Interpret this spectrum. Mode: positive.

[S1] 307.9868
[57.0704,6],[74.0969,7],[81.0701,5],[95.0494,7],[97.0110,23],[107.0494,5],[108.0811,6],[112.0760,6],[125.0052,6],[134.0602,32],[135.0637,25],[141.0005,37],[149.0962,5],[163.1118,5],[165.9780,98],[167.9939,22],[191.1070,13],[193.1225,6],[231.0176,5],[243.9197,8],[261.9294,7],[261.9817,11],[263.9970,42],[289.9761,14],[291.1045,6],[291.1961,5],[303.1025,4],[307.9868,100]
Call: Likely formula C13H9NO2S3 ([M+H]+, ion C13H10NO2S3+). RT = 9.1 min.
Peak assignments: 307.9868 = C13H10NO2S3+ (precursor) | 263.9970 = C12H10NS3+ (loss of CO2) | 261.9817 = C12H8NS3+ (loss of CH2O2) | 167.9939 = C7H6NS2+ (loss of C6H4O2S) | 165.9780 = C7H4NS2+ (loss of C6H6O2S) | 141.0005 = C6H5O2S+ (loss of C7H5NS2) | 125.0052 = C6H5OS+ (loss of C7H5NOS2) | 107.0494 = C7H7O+ | 97.0110 = C5H5S+

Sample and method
Mass spectrometer: Q Exactive HF
Preparation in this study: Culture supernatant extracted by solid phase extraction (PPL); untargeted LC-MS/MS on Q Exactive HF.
Sample: material: culture supernatant; extract: solid phase extraction (PPL)
Title: Iron Oxidizing Bacteria Exo-Metabolomics
Keywords: Non-targeted Metabolomics, Iron Oxidizing Bacteria, Exo-Metabolome
Accession: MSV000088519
